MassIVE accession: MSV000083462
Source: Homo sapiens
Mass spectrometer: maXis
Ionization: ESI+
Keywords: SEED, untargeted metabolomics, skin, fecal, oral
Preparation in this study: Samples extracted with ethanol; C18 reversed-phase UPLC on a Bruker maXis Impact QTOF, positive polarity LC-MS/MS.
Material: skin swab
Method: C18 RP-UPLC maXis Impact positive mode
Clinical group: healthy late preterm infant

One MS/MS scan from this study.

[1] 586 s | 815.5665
strong (>30%): 815.567 [precursor]
weak (<5%): 117.091 [C6H13O2+] 157.104 175.134 [C9H19O3+] 186.126 233.175 [C12H25O4+] 244.168 313.200 331.213 337.111 389.255 447.299 505.337 [C28H51NaO4P+] 506.345 563.388 564.381 621.429 622.418 679.451 737.512 795.539 813.550
-> Ion formula probably C46H81NaO8P+. Another ion of the same compound would help confirm this. Confidence 0.60.
